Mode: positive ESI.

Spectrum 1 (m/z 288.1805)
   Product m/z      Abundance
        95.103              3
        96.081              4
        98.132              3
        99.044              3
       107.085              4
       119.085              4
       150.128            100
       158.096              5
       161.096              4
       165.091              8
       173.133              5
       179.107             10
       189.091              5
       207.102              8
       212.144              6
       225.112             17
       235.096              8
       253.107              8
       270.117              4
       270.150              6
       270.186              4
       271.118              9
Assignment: Composition C14H26NO5+; not identified further. This scan alone may not settle the call. Confidence 0.95. RT 4.4 min.
Possible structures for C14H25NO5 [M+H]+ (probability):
- C=CCC(O)C(NC(C)=O)C(CC(C)CO)OC(C)=O: 0.08
- CCOC(=O)CN1CCC(CCC(C)C(O)CO)C1=O: 0.03
- not listed: 0.89
Assigned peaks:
- 225.112 C12H17O4+ loss of C2H9NO
- 207.102 C12H15O3+ loss of C2H11NO2
- 189.091 C12H13O2+ loss of C2H13NO3
- 179.107 C11H15O2+ loss of C3H11NO3
- 173.133 C13H17+ loss of CH9NO5
- 158.096 C11H12N+ loss of C3H14O5
- 150.128 C10H16N+ loss of C4H10O5
- 107.085 C8H11+ loss of C6H15NO5
- 96.081 C6H10N+ loss of C8H16O5

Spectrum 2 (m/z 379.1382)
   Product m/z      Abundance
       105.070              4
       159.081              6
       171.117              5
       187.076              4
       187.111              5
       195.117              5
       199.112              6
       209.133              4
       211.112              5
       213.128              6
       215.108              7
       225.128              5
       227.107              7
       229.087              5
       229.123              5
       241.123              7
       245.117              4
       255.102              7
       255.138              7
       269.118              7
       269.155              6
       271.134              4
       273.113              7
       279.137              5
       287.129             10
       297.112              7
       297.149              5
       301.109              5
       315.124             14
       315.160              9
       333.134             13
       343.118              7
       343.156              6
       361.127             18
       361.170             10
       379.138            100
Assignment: Composition C19H23O8+; not identified further. Confidence 0.98. RT 4.5 min.
Assigned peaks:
- 379.138 precursor
- 343.118 C19H19O6+ loss of 2 H2O
- 333.134 C18H21O6+ loss of CH2O2
- 297.112 C18H17O4+ loss of CH6O4
- 287.129 C17H19O4+ loss of C2H4O4
- 273.113 C16H17O4+ loss of C3H6O4
- 271.134 C17H19O3+ loss of C2H4O5
- 269.118 C17H17O3+ loss of C2H6O5
- 255.138 C17H19O2+ loss of C2H4O6
- 255.102 C16H15O3+ loss of C3H8O5
- 245.117 C15H17O3+ loss of C4H6O5
- 241.123 C16H17O2+ loss of C3H6O6
- 229.123 C15H17O2+ loss of C4H6O6
- 229.087 C14H13O3+ loss of C5H10O5
- 227.107 C15H15O2+ loss of C4H8O6
- 225.128 C16H17O+ loss of C3H6O7
- 215.108 C14H15O2+ loss of C5H8O6
- 213.128 C15H17O+ loss of C4H6O7
- 211.112 C15H15O+ loss of C4H8O7
- 209.133 C16H17+ loss of C3H6O8
- 199.112 C14H15O+ loss of C5H8O7
- 195.117 C15H15+ loss of C4H8O8
- 187.111 C13H15O+ loss of C6H8O7
- 187.076 C12H11O2+ loss of C7H12O6
- 171.117 C13H15+
- 159.081 C11H11O+
- 105.070 C8H9+

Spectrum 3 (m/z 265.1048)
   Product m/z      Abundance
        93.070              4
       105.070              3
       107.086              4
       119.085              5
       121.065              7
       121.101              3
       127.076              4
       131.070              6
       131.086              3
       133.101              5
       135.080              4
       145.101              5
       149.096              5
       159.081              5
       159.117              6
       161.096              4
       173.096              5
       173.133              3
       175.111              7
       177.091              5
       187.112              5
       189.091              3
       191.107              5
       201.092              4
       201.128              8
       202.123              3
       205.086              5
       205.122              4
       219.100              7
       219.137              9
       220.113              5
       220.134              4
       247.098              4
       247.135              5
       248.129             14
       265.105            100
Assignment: Composition C12H18NaO5+; not identified further. Another ion of the same compound would help confirm this. Confidence 0.97. RT 4.5 min.
Assigned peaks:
- 265.105 precursor
- 219.100 C11H16NaO3+ loss of CH2O2
- 205.086 C12H13O3+ loss of H5NaO2
- 191.107 C12H15O2+ loss of H3NaO3
- 189.091 C12H13O2+ loss of H5NaO3
- 177.091 C11H13O2+ loss of CH5NaO3
- 173.096 C12H13O+ loss of H5NaO4
- 161.096 C11H13O+ loss of CH5NaO4
- 159.081 C11H11O+ loss of CH7NaO4
- 149.096 C10H13O+ loss of C2H5NaO4
- 145.101 C11H13+ loss of CH5NaO5
- 135.080 C9H11O+ loss of C3H7NaO4
- 133.101 C10H13+ loss of C2H5NaO5
- 131.086 C10H11+ loss of C2H7NaO5
- 131.070 C6H11O3+ loss of C6H7NaO2
- 127.076 C7H11O2+ loss of C5H7NaO3
- 121.101 C9H13+ loss of C3H5NaO5
- 121.065 C8H9O+ loss of C4H9NaO4
- 119.085 C9H11+ loss of C3H7NaO5
- 107.086 C8H11+ loss of C4H7NaO5
- 105.070 C8H9+ loss of C4H9NaO5
- 93.070 C7H9+ loss of C5H9NaO5

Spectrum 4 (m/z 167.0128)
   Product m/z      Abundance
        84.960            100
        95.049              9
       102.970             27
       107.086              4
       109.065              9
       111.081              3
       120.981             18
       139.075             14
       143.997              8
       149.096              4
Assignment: Reads as inorganic or metal-containing ion. Confidence 0.80. RT 4.5 min.

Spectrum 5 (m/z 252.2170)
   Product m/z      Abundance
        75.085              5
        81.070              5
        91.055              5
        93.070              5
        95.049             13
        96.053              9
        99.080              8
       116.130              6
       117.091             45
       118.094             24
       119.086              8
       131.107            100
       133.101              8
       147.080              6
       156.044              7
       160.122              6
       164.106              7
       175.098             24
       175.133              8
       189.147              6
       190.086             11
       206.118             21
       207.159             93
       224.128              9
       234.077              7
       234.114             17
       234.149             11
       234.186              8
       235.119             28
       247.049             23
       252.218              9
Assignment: Tentative composition C12H30NO4+. Confidence 0.59. RT 4.5 min.
Assigned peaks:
- 252.218 precursor
- 207.159 C10H23O4+ loss of C2H7N
- 175.133 C9H19O3+ loss of C3H11NO
- 133.101 C10H13+ loss of C2H17NO4
- 131.107 C7H15O2+ loss of C5H15NO2
- 119.086 C9H11+ loss of C3H19NO4
- 117.091 C6H13O2+ loss of C6H17NO2
- 99.080 C6H11O+ loss of C6H19NO3
- 95.049 C6H7O+ loss of C6H23NO3
- 93.070 C7H9+ loss of C5H21NO4
- 91.055 C7H7+ loss of C5H23NO4
- 81.070 C6H9+ loss of C6H21NO4

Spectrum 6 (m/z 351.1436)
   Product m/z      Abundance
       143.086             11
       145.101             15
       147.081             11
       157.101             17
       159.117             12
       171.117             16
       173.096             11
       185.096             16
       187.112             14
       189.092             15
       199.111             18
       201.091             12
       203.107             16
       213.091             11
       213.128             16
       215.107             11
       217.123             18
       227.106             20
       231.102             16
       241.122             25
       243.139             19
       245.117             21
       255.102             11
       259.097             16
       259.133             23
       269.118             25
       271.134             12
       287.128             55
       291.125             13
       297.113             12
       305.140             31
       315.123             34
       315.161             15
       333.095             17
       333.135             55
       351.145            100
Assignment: C18H23O7+; most likely C18H22O7 as [M+H]+. No structure assigned. Confidence 0.93. RT 4.6 min.
Possible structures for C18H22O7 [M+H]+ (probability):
- CCc1oc(=O)cc2c1CC1OC(=O)C3(C)C(O)C(O)C(O)C2(C)C13: 0.15
- CC(O)C1OC(=O)C=C2C3(C)C(O)CCC4(C)C(=O)OC(C43)C3OC213: 0.06
- CC1C(=O)OC2CC34C5CC(C(C)(C)C)C3C(=O)OC4(C(=O)O5)C21O: 0.06
- CC(C)c1oc(=O)cc2c1C(O)C1OC(=O)C3CC(O)C(O)C2(C)C31: 0.04
- not listed: 0.69
Assigned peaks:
- 351.145 precursor
- 315.123 C18H19O5+ loss of 2 H2O
- 297.113 C18H17O4+ loss of 3 H2O
- 287.128 C17H19O4+ loss of CH2O2 + H2O
- 271.134 C17H19O3+ loss of CH4O4
- 269.118 C17H17O3+ loss of CH6O4
- 259.133 C16H19O3+ loss of C2H4O4
- 259.097 C15H15O4+ loss of C3H8O3
- 255.102 C16H15O3+ loss of C2H8O4
- 245.117 C15H17O3+ loss of C3H6O4
- 243.139 C16H19O2+ loss of C2H4O5
- 241.122 C16H17O2+ loss of C2H6O5
- 231.102 C14H15O3+ loss of C4H8O4
- 227.106 C15H15O2+ loss of C3H8O5
- 217.123 C14H17O2+ loss of C4H6O5
- 215.107 C14H15O2+ loss of C4H8O5
- 213.128 C15H17O+ loss of C3H6O6
- 213.091 C14H13O2+ loss of C4H10O5
- 203.107 C13H15O2+ loss of C5H8O5
- 201.091 C13H13O2+ loss of C5H10O5
- 199.111 C14H15O+ loss of C4H8O6
- 189.092 C12H13O2+ loss of C6H10O5
- 187.112 C13H15O+ loss of C5H8O6
- 185.096 C13H13O+ loss of C5H10O6
- 173.096 C12H13O+ loss of C6H10O6
- 171.117 C13H15+ loss of C5H8O7
- 159.117 C12H15+ loss of C6H8O7
- 157.101 C12H13+ loss of C6H10O7
- 147.081 C10H11O+
- 145.101 C11H13+
- 143.086 C11H11+

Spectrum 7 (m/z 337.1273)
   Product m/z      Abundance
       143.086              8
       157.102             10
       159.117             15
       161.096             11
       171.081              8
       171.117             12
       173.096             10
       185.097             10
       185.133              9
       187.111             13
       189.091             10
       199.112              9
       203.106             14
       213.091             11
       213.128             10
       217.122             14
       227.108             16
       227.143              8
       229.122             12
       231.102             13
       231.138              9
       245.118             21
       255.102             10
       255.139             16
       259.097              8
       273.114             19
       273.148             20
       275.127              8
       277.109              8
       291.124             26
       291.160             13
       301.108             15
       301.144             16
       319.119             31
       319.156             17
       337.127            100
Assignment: Composition C17H21O7+; not identified further. Confidence 0.98. RT 4.6 min.
Assigned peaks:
- 337.127 precursor
- 301.108 C17H17O5+ loss of 2 H2O
- 291.124 C16H19O5+ loss of CH2O2
- 275.127 C16H19O4+ loss of CH2O3
- 259.097 C15H15O4+ loss of C2H6O3
- 255.102 C16H15O3+ loss of CH6O4
- 245.118 C15H17O3+ loss of C2H4O4
- 231.138 C15H19O2+ loss of C2H2O5
- 231.102 C14H15O3+ loss of C3H6O4
- 229.122 C15H17O2+ loss of C2H4O5
- 217.122 C14H17O2+ loss of C3H4O5
- 213.128 C15H17O+ loss of C2H4O6
- 213.091 C14H13O2+ loss of C3H8O5
- 203.106 C13H15O2+ loss of C4H6O5
- 199.112 C14H15O+ loss of C3H6O6
- 189.091 C12H13O2+ loss of C5H8O5
- 187.111 C13H15O+ loss of C4H6O6
- 185.133 C14H17+ loss of C3H4O7
- 185.097 C13H13O+ loss of C4H8O6
- 173.096 C12H13O+ loss of C5H8O6
- 171.117 C13H15+ loss of C4H6O7
- 171.081 C12H11O+ loss of C5H10O6
- 161.096 C11H13O+ loss of C6H8O6
- 159.117 C12H15+ loss of C5H6O7
- 157.102 C12H13+ loss of C5H8O7
- 143.086 C11H11+ loss of C6H10O7

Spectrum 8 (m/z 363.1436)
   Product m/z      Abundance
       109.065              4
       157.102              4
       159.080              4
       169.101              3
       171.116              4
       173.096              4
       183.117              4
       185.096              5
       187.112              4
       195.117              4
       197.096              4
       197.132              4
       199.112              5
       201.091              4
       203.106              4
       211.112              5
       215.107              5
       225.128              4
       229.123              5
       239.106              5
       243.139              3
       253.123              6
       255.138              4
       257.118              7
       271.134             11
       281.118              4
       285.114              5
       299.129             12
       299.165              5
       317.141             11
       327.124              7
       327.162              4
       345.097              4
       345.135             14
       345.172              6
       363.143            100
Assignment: C19H23O7+; most likely C19H22O7 as [M+H]+. No structure assigned. Confidence 0.86. RT 4.6 min.
Assigned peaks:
- 363.143 precursor
- 327.124 C19H19O5+ loss of 2 H2O
- 299.129 C18H19O4+ loss of CH2O2 + H2O
- 281.118 C18H17O3+ loss of CH6O4
- 271.134 C17H19O3+ loss of C2H4O4
- 257.118 C16H17O3+ loss of C3H6O4
- 255.138 C17H19O2+ loss of C2H4O5
- 253.123 C17H17O2+ loss of C2H6O5
- 239.106 C16H15O2+ loss of C3H8O5
- 229.123 C15H17O2+ loss of C4H6O5
- 225.128 C16H17O+ loss of C3H6O6
- 215.107 C14H15O2+ loss of C5H8O5
- 211.112 C15H15O+ loss of C4H8O6
- 203.106 C13H15O2+ loss of C6H8O5
- 201.091 C13H13O2+ loss of C6H10O5
- 199.112 C14H15O+ loss of C5H8O6
- 197.132 C15H17+ loss of C4H6O7
- 197.096 C14H13O+ loss of C5H10O6
- 195.117 C15H15+ loss of C4H8O7
- 187.112 C13H15O+ loss of C6H8O6
- 185.096 C13H13O+ loss of C6H10O6
- 183.117 C14H15+ loss of C5H8O7
- 173.096 C12H13O+ loss of C7H10O6
- 169.101 C13H13+ loss of C6H10O7
- 159.080 C11H11O+
- 157.102 C12H13+
- 109.065 C7H9O+

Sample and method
Source given for the study: environmental samples
MS platform: Q Exactive
Preparation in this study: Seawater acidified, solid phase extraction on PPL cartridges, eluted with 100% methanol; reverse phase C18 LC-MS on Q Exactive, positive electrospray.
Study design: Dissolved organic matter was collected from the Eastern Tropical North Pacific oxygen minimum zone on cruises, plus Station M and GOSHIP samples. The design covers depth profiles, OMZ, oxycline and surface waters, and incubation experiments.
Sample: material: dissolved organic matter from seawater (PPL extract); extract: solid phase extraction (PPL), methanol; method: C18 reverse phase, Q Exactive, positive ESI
Project: Lab ETNP 2017 and 2018
